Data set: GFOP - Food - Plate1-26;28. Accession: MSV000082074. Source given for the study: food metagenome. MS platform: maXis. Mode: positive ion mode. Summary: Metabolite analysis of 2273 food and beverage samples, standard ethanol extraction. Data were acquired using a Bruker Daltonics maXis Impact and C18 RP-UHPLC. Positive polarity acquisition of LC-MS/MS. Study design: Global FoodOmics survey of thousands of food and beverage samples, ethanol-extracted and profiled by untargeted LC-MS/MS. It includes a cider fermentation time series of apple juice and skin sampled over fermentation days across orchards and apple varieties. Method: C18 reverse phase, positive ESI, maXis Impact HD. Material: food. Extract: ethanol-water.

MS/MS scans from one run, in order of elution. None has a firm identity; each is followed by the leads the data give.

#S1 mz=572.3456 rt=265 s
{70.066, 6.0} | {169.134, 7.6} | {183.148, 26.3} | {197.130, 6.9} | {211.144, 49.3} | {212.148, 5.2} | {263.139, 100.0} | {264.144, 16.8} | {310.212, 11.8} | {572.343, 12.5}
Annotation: Tentatively CC(C)CC(NC(=O)C(Cc1ccccc1)NC(=O)C1CCCN1C(=O)C1CCCN1C(=O)C(N)C(C)C)C(=O)O or a related isomer (C30H45N5O6, [M+H]+). A better scan would help confirm this. Estimated probability 0.51.
Chance of each structure for C30H45N5O6 [M+H]+: 0.15 CC(C)CC(NC(=O)C(Cc1ccccc1)NC(=O)C1CCCN1C(=O)C1CCCN1C(=O)C(N)C(C)C)C(=O)O; 0.03 CCC(C)C(NC(=O)C(Cc1ccccc1)NC(=O)C1CCCN1C(=O)C1CCCN1C(=O)C(N)C(C)C)C(=O)O (in silico); 0.03 CC(C)CC(NC(=O)C1CCCN1C(=O)C(Cc1ccccc1)NC(=O)C1CCCN1C(=O)C(N)C(C)C)C(=O)O (in silico); 0.79 not listed
Peaks: m/z 572.343 precursor; m/z 310.212 C16H28N3O3+; m/z 263.139 C14H19N2O3+; m/z 211.144 C11H19N2O2+; m/z 197.130 C10H17N2O2+; m/z 169.134 C9H17N2O+; m/z 70.066 C4H8N+

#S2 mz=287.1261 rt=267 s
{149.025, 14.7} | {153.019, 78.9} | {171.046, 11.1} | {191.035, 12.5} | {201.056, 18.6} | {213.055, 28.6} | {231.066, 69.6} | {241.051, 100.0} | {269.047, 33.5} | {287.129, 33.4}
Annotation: Tentative composition C15H20NaO4+.

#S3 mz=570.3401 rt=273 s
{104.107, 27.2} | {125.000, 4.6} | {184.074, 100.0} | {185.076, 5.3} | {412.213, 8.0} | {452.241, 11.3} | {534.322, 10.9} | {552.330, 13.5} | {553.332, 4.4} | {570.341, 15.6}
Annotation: A weak lead: LPC 18:1;O3, C26H52NO10P, [M+H]+. Estimated probability 0.92.
Peaks: m/z 570.341 precursor; m/z 552.330 C26H51NO9P+ loss of H2O; m/z 534.322 C26H49NO8P+ loss of 2 H2O; m/z 452.241 C20H39NO8P+; m/z 412.213 C17H35NO8P+; m/z 184.074 C5H15NO4P+; m/z 125.000 C2H6O4P+; m/z 104.107 C5H14NO+

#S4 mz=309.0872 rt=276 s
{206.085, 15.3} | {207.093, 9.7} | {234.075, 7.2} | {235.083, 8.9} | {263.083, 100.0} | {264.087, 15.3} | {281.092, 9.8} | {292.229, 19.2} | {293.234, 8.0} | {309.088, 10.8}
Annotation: [M+H]+ of C17H12N2O4, probably Flazin, O=C(O)c1cc2c([nH]c3ccccc32)c(-c2ccc(CO)o2)n1. Likely class: Harmala alkaloids. Estimated probability 0.79.
Chance of each structure for C17H12N2O4 [M+H]+: 0.79 Flazin, O=C(O)c1cc2c([nH]c3ccccc32)c(-c2ccc(CO)o2)n1; 0.21 not listed
Peaks: m/z 309.088 precursor; m/z 281.092 C16H13N2O3+ loss of CO; m/z 263.083 C16H11N2O2+ loss of CH2O2; m/z 207.093 C14H11N2+; m/z 206.085 C14H10N2+•

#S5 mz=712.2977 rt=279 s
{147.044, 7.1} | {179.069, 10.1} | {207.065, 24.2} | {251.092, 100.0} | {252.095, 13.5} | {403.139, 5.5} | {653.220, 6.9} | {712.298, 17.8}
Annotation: Ranked ion formulas (unconfirmed): C35H47NNaO13+, score 0.13.

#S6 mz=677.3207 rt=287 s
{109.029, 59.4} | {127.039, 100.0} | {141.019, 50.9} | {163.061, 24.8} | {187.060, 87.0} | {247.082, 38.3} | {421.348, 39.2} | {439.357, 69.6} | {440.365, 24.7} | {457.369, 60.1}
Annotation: Ranked ion formulas (unconfirmed): C32H53O13S+, score 0.12.

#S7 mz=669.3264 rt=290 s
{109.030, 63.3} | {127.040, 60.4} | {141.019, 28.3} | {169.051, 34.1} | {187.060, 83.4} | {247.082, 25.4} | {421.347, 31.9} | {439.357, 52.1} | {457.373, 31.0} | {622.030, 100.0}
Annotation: Small ions: 109.030 C6H5O2+.

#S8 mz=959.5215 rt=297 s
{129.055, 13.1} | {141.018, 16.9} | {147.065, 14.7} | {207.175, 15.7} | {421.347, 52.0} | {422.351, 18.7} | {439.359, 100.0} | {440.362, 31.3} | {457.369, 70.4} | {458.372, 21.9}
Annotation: Tentatively CC1OC(OC2C(OC3C(OC4CCC5(C)C(CCC6(C)C5CC=C5C7CC(C)(CO)CC(O)C7(C)CCC56C)C4(C)CO)OC(C(=O)O)C(O)C3O)OC(CO)C(O)C2O)C(O)C(O)C1O or a related isomer (C48H78O19, [M+H]+). Estimated probability 0.53.
Chance of each structure for C48H78O19 [M+H]+: 0.26 CC1OC(OC2C(OC3C(OC4CCC5(C)C(CCC6(C)C5CC=C5C7CC(C)(CO)CC(O)C7(C)CCC56C)C4(C)CO)OC(C(=O)O)C(O)C3O)OC(CO)C(O)C2O)C(O)C(O)C1O; 0.11 soyasaponin A3, CC1OC(OC2C(OC3C(OC4CCC5(C)C(CCC6(C)C5CC=C5C7CC(C)(C)C(O)C(O)C7(C)CCC56C)C4(C)CO)OC(C(=O)O)C(O)C3O)OC(CO)C(O)C2O)C(O)C(O)C1O; 0.05 CC1OC(OC2C(OC3C(OC4CCC5(C)C(CCC6(C)C5CC=C5C7CC(C)(CO)C(C)C(O)C7(C)CCC56C)C4CO)OC(C(=O)O)C(O)C3O)OC(CO)C(O)C2O)C(O)C(O)C1O; 0.58 not listed
Peaks: m/z 457.369 C30H49O3+; m/z 439.359 C30H47O2+; m/z 421.347 C30H45O+; m/z 207.175 C14H23O+; m/z 147.065 C6H11O4+; m/z 141.018 C6H5O4+; m/z 129.055 C6H9O3+

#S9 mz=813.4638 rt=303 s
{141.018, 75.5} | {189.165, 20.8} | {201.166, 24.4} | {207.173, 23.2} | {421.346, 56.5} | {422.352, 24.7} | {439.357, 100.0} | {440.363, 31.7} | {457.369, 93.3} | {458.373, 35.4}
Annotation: Tentatively Kudzusaponin SA1, CC1(C)CC2C3=CCC4C5(C)CCC(OC6OC(C(=O)O)C(O)C(O)C6OC6OC(CO)C(O)C(O)C6O)C(C)(CO)C5CCC4(C)C3(C)CCC2(C)C(O)C1O or a related isomer (C42H68O15, [M+H]+). Estimated probability 0.52.
Chance of each structure for C42H68O15 [M+H]+: 0.35 Kudzusaponin SA1, CC1(C)CC2C3=CCC4C5(C)CCC(OC6OC(C(=O)O)C(O)C(O)C6OC6OC(CO)C(O)C(O)C6O)C(C)(CO)C5CCC4(C)C3(C)CCC2(C)C(O)C1O; 0.04 CC1(CO)CCC2(CO)C(O)CC3(C)C(=CCC4C5(C)CCC(OC6OC(C(=O)O)C(O)C(OC7OC(CO)C(O)C(O)C7O)C6O)C(C)(C)C5CCC43C)C2C1; 0.04 CC1(CO)CC(O)C2(C)CCC3(C)C(=CCC4C5(C)CCC(OC6OC(C(=O)O)C(O)C(O)C6OC6OC(CO)C(O)C(O)C6O)C(C)(CO)C5CCC43C)C2C1; 0.57 not listed
Peaks: m/z 457.369 C30H49O3+; m/z 439.357 C30H47O2+; m/z 421.346 C30H45O+; m/z 201.166 C15H21+; m/z 189.165 C14H21+; m/z 141.018 C6H5O4+

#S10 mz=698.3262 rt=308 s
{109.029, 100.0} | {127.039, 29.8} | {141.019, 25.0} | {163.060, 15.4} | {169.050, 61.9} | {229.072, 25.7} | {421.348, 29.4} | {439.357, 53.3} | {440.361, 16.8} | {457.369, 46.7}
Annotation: No confident match or formula.

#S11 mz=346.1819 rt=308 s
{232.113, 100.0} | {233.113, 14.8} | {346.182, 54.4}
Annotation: Tentative composition C23H24NO2+. A better scan would help confirm this. Estimated probability 0.72.
Peaks: m/z 346.182 precursor; m/z 232.113 C17H14N+

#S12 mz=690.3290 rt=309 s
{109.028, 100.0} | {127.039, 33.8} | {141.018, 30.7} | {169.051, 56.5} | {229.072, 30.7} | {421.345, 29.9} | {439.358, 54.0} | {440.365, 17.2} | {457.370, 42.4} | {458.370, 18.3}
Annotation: Tentative composition C40H44N5O6+. Another ion of the same compound would help confirm this. Estimated probability 0.64.
Peaks: m/z 141.018 C6H5O4+; m/z 127.039 C6H7O3+; m/z 109.028 C6H5O2+

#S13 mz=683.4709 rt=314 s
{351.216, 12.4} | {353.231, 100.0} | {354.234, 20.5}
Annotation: Tentative composition C36H68NaO10+. Estimated probability 0.52.

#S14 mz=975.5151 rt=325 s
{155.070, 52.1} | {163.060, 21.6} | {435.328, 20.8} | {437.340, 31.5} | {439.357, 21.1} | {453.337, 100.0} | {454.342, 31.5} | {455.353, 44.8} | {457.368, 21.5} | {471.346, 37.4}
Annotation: Tentative composition C48H79O20+. Estimated probability 0.80.
Chance of each structure for C48H78O20 [M+H]+: 0.10 3-Glu(1,3)Glu-28-Glu Bayogenin (NMR), CC1(C)CCC2(C(=O)OC3OC(CO)C(O)C(O)C3O)CCC3(C)C(=CCC4C5(C)CC(O)C(OC6OC(CO)C(O)C(OC7OC(CO)C(O)C(O)C7O)C6O)C(C)(CO)C5CCC43C)C2C1; 0.04 CC1(C)CCC2(C(=O)O)CCC3(C)C(=CCC4C5(C)CC(O)C(OC6OC(CO)C(O)C(OC7OC(CO)C(O)C(OC8OC(CO)C(O)C(O)C8O)C7O)C6O)C(C)(CO)C5CCC43C)C2C1; 0.86 not listed
Peaks: m/z 471.346 C30H47O4+; m/z 457.368 C30H49O3+; m/z 455.353 C30H47O3+; m/z 453.337 C30H45O3+; m/z 439.357 C30H47O2+; m/z 437.340 C30H45O2+; m/z 435.328 C30H43O2+; m/z 163.060 C6H11O5+; m/z 155.070 C8H11O3+

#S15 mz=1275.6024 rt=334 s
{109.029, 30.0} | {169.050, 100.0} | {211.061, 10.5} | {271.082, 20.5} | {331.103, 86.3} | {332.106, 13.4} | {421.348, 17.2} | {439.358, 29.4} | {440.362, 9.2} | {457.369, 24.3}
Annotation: [M+H]+ of C61H94O28; probably Soyasaponin Af, CC(=O)OCC1OC(OC2C(O)COC(OC3C(O)C(C)(C)CC4C5=CCC6C7(C)CCC(OC8OC(C(=O)O)C(O)C(O)C8OC8OC(CO)C(O)C(O)C8O)C(C)(CO)C7CCC6(C)C5(C)CCC43C)C2O)C(OC(C)=O)C(OC(C)=O)C1OC(C)=O or a near isomer. Likely class: Organooxygen compounds. Estimated probability 0.78.
Chance of each structure for C61H94O28 [M+H]+: 0.78 Soyasaponin Af, CC(=O)OCC1OC(OC2C(O)COC(OC3C(O)C(C)(C)CC4C5=CCC6C7(C)CCC(OC8OC(C(=O)O)C(O)C(O)C8OC8OC(CO)C(O)C(O)C8O)C(C)(CO)C7CCC6(C)C5(C)CCC43C)C2O)C(OC(C)=O)C(OC(C)=O)C1OC(C)=O; 0.22 not listed
Peaks: m/z 457.369 C30H49O3+; m/z 439.358 C30H47O2+; m/z 421.348 C30H45O+; m/z 331.103 C14H19O9+; m/z 271.082 C12H15O7+; m/z 211.061 C10H11O5+; m/z 169.050 C8H9O4+; m/z 109.029 C6H5O2+

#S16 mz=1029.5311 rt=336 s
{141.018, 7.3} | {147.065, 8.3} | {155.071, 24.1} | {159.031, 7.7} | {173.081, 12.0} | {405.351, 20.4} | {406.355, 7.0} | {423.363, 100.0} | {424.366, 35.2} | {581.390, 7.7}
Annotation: [M+H]+ of C51H80O21; probably Pisumsaponin I, CC1OC(OC2C(OC3C(OC4CCC5(C)C(CCC6(C)C5CC=C5C7CC(C)(C)CC(OC(=O)CC(=O)O)C7(C)CCC56C)C4(C)CO)OC(C(=O)O)C(O)C3O)OC(CO)C(O)C2O)C(O)C(O)C1O or a near isomer. Likely class: Prenol lipids. Estimated probability 0.89.
Chance of each structure for C51H80O21 [M+H]+: 0.30 3-(4'O-Malonyl)Rha(1-2)Gal(1-2)GluA-Soyasaponenol B( NMR), CC1OC(OC2C(OC3C(OC4CCC5(C)C(CCC6(C)C5CC=C5C7CC(C)(C)CC(O)C7(C)CCC56C)C4(C)CO)OC(C(=O)O)C(O)C3O)OC(CO)C(O)C2O)C(O)C(O)C1OC(=O)CC(=O)O; 0.15 Pisumsaponin I, CC1OC(OC2C(OC3C(OC4CCC5(C)C(CCC6(C)C5CC=C5C7CC(C)(C)CC(OC(=O)CC(=O)O)C7(C)CCC56C)C4(C)CO)OC(C(=O)O)C(O)C3O)OC(CO)C(O)C2O)C(O)C(O)C1O; 0.55 not listed
Peaks: m/z 423.363 C30H47O+; m/z 405.351 C30H45+; m/z 173.081 C8H13O4+; m/z 155.071 C8H11O3+; m/z 147.065 C6H11O4+; m/z 141.018 C6H5O4+

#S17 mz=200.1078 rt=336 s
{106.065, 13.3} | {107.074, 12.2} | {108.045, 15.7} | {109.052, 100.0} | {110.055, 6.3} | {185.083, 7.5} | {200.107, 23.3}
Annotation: Tentatively 3-(4-methylanilino)phenol, Cc1ccc(Nc2cccc(O)c2)cc1 or a related isomer (C13H13NO, [M+H]+). Likely class: Benzene and substituted derivatives. Estimated probability 0.50.
Peaks: m/z 200.107 precursor; m/z 109.052 C6H7NO+•; m/z 108.045 C6H6NO+ loss of C7H8; m/z 107.074 C7H9N+•; m/z 106.065 C7H8N+ loss of C6H6O

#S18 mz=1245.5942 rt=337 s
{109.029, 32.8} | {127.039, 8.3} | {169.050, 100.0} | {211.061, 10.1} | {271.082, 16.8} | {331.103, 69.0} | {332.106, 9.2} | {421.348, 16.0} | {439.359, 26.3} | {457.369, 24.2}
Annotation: Tentatively Soyasaponin Ah, CC(=O)OCC1OC(OC2C(O)COC(OC3C(O)C(C)(C)CC4C5=CCC6C7(C)CCC(OC8OC(C(=O)O)C(O)C(O)C8OC8OCC(O)C(O)C8O)C(C)(CO)C7CCC6(C)C5(C)CCC43C)C2O)C(OC(C)=O)C(OC(C)=O)C1OC(C)=O or a related isomer (C60H92O27, [M+H]+). Likely class: Prenol lipids. Estimated probability 0.69.
Chance of each structure for C60H92O27 [M+H]+: 0.69 Soyasaponin Ah, CC(=O)OCC1OC(OC2C(O)COC(OC3C(O)C(C)(C)CC4C5=CCC6C7(C)CCC(OC8OC(C(=O)O)C(O)C(O)C8OC8OCC(O)C(O)C8O)C(C)(CO)C7CCC6(C)C5(C)CCC43C)C2O)C(OC(C)=O)C(OC(C)=O)C1OC(C)=O; 0.31 not listed
Peaks: m/z 457.369 C30H49O3+; m/z 439.359 C30H47O2+; m/z 421.348 C30H45O+; m/z 331.103 C14H19O9+; m/z 271.082 C12H15O7+; m/z 211.061 C10H11O5+; m/z 169.050 C8H9O4+; m/z 127.039 C6H7O3+; m/z 109.029 C6H5O2+

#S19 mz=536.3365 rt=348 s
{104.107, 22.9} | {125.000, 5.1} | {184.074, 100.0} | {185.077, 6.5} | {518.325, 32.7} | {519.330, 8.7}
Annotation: Ion C26H51NO8P+, likely [M+H]+ of C26H50NO8P; structure open. Likely class: Glycerophospholipids. Estimated probability 0.81.
Peaks: m/z 518.325 C26H49NO7P+ loss of H2O; m/z 184.074 C5H15NO4P+; m/z 125.000 C2H6O4P+; m/z 104.107 C5H14NO+

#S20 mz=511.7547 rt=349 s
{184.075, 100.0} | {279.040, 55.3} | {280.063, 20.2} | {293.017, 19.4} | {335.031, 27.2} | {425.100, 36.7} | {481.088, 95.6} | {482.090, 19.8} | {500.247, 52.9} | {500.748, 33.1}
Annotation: No annotation.

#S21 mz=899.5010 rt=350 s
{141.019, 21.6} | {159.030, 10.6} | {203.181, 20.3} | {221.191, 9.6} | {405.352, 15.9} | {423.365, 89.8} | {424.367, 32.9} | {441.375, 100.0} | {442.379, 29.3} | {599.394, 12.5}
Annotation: Tentatively CC1(C)CC(O)C2(C)CCC3(C)C(=CCC4C5(C)CCC(OC6OC(C(=O)O)C(O)C(O)C6OC6OCC(O)C(O)C6OC6OCC(O)C(O)C6O)C(C)(CO)C5CCC43C)C2C1 or a related isomer (C46H74O17, [M+H]+). Estimated probability 0.50.
Chance of each structure for C46H74O17 [M+H]+: 0.25 CC1(C)CC(O)C2(C)CCC3(C)C(=CCC4C5(C)CCC(OC6OC(C(=O)O)C(O)C(O)C6OC6OCC(O)C(O)C6OC6OCC(O)C(O)C6O)C(C)(CO)C5CCC43C)C2C1; 0.75 not listed
Peaks: m/z 599.394 C36H55O7+; m/z 441.375 C30H49O2+; m/z 423.365 C30H47O+; m/z 405.352 C30H45+; m/z 221.191 C15H25O+; m/z 203.181 C15H23+; m/z 159.030 C6H7O5+; m/z 141.019 C6H5O4+

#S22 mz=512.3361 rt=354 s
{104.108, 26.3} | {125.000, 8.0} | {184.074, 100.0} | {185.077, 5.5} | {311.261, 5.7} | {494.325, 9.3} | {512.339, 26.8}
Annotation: A weak lead: LPC 16:0;O, C24H50NO8P, [M+H]+. Estimated probability 0.95.
Peaks: m/z 512.339 precursor; m/z 494.325 C24H49NO7P+ loss of H2O; m/z 311.261 C19H35O3+; m/z 184.074 C5H15NO4P+; m/z 125.000 C2H6O4P+; m/z 104.108 C5H14NO+

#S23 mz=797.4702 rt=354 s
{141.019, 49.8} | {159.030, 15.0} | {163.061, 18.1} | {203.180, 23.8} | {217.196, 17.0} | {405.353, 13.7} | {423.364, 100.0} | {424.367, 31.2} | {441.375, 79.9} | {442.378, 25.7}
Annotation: Tentatively Soyasaponin III, CC1(C)CC(O)C2(C)CCC3(C)C(=CCC4C5(C)CCC(OC6OC(C(=O)O)C(O)C(O)C6OC6OC(CO)C(O)C(O)C6O)C(C)(CO)C5CCC43C)C2C1 or a related isomer (C42H68O14, [M+H]+). Likely class: Prenol lipids. Estimated probability 0.69.
Chance of each structure for C42H68O14 [M+H]+: 0.69 Soyasaponin III, CC1(C)CC(O)C2(C)CCC3(C)C(=CCC4C5(C)CCC(OC6OC(C(=O)O)C(O)C(O)C6OC6OC(CO)C(O)C(O)C6O)C(C)(CO)C5CCC43C)C2C1; 0.07 CC1(C)CC2C3=CCC4C5(C)CCC(OC6OC(C(=O)O)C(O)C(O)C6OC6OC(CO)C(O)C(O)C6O)C(C)(CO)C5CCC4(C)C3(C)CCC2(C)CC1O; 0.24 not listed
Peaks: m/z 441.375 C30H49O2+; m/z 423.364 C30H47O+; m/z 405.353 C30H45+; m/z 217.196 C16H25+; m/z 203.180 C15H23+; m/z 163.061 C6H11O5+; m/z 159.030 C6H7O5+; m/z 141.019 C6H5O4+

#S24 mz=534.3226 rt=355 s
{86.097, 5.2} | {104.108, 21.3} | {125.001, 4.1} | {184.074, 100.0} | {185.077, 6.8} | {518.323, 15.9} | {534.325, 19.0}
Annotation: A weak lead: PC 18:2, C26H48NO8P, [M+H]+. Estimated probability 0.63.
Peaks: m/z 534.325 precursor; m/z 184.074 C5H15NO4P+; m/z 125.001 C2H6O4P+; m/z 104.108 C5H14NO+; m/z 86.097 C5H12N+

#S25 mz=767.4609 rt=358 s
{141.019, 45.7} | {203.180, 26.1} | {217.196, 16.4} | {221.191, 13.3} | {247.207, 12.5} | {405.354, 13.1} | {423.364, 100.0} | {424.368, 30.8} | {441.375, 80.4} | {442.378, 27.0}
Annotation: [M+H]+ of C41H66O13; probably Soyasaponin IV, CC1(C)CC(O)C2(C)CCC3(C)C(=CCC4C5(C)CCC(OC6OC(C(=O)O)C(O)C(O)C6OC6OCC(O)C(O)C6O)C(C)(CO)C5CCC43C)C2C1 or a near isomer. Estimated probability 0.85.
Chance of each structure for C41H66O13 [M+H]+: 0.31 Soyasaponin IV, CC1(C)CC(O)C2(C)CCC3(C)C(=CCC4C5(C)CCC(OC6OC(C(=O)O)C(O)C(O)C6OC6OCC(O)C(O)C6O)C(C)(CO)C5CCC43C)C2C1; 0.05 CC1(C)CC(O)C2(C)CCC3(C)C(=CCC4C5(C)CCC(OC6OC(C(=O)O)C(O)C(O)C6OC6OC(CO)C(O)C6O)C(C)(CO)C5CCC43C)C2C1; 0.64 not listed
Peaks: m/z 441.375 C30H49O2+; m/z 423.364 C30H47O+; m/z 405.354 C30H45+; m/z 247.207 C17H27O+; m/z 221.191 C15H25O+; m/z 217.196 C16H25+; m/z 203.180 C15H23+; m/z 141.019 C6H5O4+

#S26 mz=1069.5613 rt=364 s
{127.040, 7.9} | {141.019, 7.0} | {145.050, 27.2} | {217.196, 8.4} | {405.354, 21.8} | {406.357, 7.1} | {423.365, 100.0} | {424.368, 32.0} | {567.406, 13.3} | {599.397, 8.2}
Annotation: [M+H]+ of C54H84O21; probably Soyasaponin bg, CC1=C(O)C(=O)CC(OC2CC(C)(C)CC3C4=CCC5C6(C)CCC(OC7OC(C(=O)O)C(O)C(O)C7OC7OC(CO)C(O)C(O)C7OC7OC(C)C(O)C(O)C7O)C(C)(CO)C6CCC5(C)C4(C)CCC23C)O1 or a near isomer. Estimated probability 0.72.
Chance of each structure for C54H84O21 [M+H]+: 0.72 Soyasaponin bg, CC1=C(O)C(=O)CC(OC2CC(C)(C)CC3C4=CCC5C6(C)CCC(OC7OC(C(=O)O)C(O)C(O)C7OC7OC(CO)C(O)C(O)C7OC7OC(C)C(O)C(O)C7O)C(C)(CO)C6CCC5(C)C4(C)CCC23C)O1; 0.28 not listed
Peaks: m/z 423.365 C30H47O+; m/z 405.354 C30H45+; m/z 217.196 C16H25+; m/z 145.050 C6H9O4+; m/z 141.019 C6H5O4+; m/z 127.040 C6H7O3+

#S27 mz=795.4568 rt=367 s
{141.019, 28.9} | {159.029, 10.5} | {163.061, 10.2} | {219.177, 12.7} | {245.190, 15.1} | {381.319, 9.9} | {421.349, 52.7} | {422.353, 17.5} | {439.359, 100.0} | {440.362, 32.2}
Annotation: [M+H]+ of C42H66O14; probably CC1(C)CC(=O)C2(C)CCC3(C)C(=CCC4C5(C)CCC(OC6OC(C(=O)O)C(O)C(O)C6OC6OC(CO)C(O)C(O)C6O)C(C)(CO)C5CCC43C)C2C1 or a near isomer. Estimated probability 0.87.
Peaks: m/z 439.359 C30H47O2+; m/z 421.349 C30H45O+; m/z 381.319 C27H41O+; m/z 245.190 C17H25O+; m/z 219.177 C15H23O+; m/z 163.061 C6H11O5+; m/z 159.029 C6H7O5+; m/z 141.019 C6H5O4+

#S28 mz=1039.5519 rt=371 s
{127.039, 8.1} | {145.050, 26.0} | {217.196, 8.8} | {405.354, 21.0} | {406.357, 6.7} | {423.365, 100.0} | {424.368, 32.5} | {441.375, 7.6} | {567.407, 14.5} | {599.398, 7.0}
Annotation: [M+H]+ of C53H82O20; probably 3-Rha(1-2)Ara(1-2)GluA-22-DDMP Soyasaponenol B (NMR), CC1=C(O)C(=O)CC(OC2CC(C)(C)CC3C4=CCC5C6(C)CCC(OC7OC(C(=O)O)C(O)C(O)C7OC7OCC(O)C(O)C7OC7OC(C)C(O)C(O)C7O)C(C)(CO)C6CCC5(C)C4(C)CCC23C)O1 or a near isomer. Likely class: Organooxygen compounds. Estimated probability 0.80.
Chance of each structure for C53H82O20 [M+H]+: 0.80 3-Rha(1-2)Ara(1-2)GluA-22-DDMP Soyasaponenol B (NMR), CC1=C(O)C(=O)CC(OC2CC(C)(C)CC3C4=CCC5C6(C)CCC(OC7OC(C(=O)O)C(O)C(O)C7OC7OCC(O)C(O)C7OC7OC(C)C(O)C(O)C7O)C(C)(CO)C6CCC5(C)C4(C)CCC23C)O1; 0.20 not listed
Peaks: m/z 441.375 C30H49O2+; m/z 423.365 C30H47O+; m/z 405.354 C30H45+; m/z 217.196 C16H25+; m/z 145.050 C6H9O4+; m/z 127.039 C6H7O3+

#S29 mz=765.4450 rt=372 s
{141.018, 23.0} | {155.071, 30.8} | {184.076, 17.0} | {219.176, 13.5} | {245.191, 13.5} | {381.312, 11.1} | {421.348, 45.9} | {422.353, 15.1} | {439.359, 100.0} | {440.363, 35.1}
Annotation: Ion C41H65O13+, likely [M+H]+ of C41H64O13; structure open. Estimated probability 0.73.
Peaks: m/z 439.359 C30H47O2+; m/z 421.348 C30H45O+; m/z 245.191 C17H25O+; m/z 219.176 C15H23O+; m/z 155.071 C8H11O3+; m/z 141.018 C6H5O4+

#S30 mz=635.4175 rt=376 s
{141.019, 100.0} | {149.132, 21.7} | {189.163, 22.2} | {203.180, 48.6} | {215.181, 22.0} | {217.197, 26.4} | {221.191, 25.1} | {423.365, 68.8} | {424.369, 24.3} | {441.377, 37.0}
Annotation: Ion C36H59O9+, likely [M+H]+ of C36H58O9; structure open. Estimated probability 0.86.
Chance of each structure for C36H58O9 [M+H]+: 0.17 soyasapogenol B 3-O-beta-glucuronide, CC1(C)CC(O)C2(C)CCC3(C)C(=CCC4C5(C)CCC(OC6OC(C(=O)O)C(O)C(O)C6O)C(C)(CO)C5CCC43C)C2C1; 0.83 not listed
Peaks: m/z 441.377 C30H49O2+; m/z 423.365 C30H47O+; m/z 221.191 C15H25O+; m/z 217.197 C16H25+; m/z 215.181 C16H23+; m/z 203.180 C15H23+; m/z 189.163 C14H21+; m/z 149.132 C11H17+; m/z 141.019 C6H5O4+

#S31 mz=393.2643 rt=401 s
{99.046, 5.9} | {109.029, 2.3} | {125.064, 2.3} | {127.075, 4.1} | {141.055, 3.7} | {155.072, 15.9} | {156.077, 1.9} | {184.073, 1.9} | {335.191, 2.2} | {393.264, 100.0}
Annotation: Tentative composition C23H37O5+. A better scan would help confirm this.

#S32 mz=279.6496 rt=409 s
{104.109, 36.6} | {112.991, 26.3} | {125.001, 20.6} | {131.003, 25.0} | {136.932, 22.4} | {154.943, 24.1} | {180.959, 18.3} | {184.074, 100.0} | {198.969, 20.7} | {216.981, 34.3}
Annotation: Not annotated.

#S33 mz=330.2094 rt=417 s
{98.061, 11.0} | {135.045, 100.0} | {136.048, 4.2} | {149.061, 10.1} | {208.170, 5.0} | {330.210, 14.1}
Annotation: [M+H]+ of C20H27NO3; best candidate, uncertain: Piperamide-C9:1, O=C(CCCCCCC=Cc1ccc2c(c1)OCO2)N1CCCC1. Likely class: Benzodioxoles. Estimated probability 0.64.
Chance of each structure for C20H27NO3 [M+H]+: 0.64 Piperamide-C9:1, O=C(CCCCCCC=Cc1ccc2c(c1)OCO2)N1CCCC1; 0.36 not listed
Peaks: m/z 330.210 precursor; m/z 208.170 C13H22NO+; m/z 149.061 C9H9O2+; m/z 135.045 C8H7O2+; m/z 98.061 C5H8NO+

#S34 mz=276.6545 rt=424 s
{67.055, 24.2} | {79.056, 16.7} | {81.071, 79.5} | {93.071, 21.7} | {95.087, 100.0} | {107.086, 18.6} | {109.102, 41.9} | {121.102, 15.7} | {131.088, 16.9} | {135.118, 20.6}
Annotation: Small ions: 67.055 C5H7+.
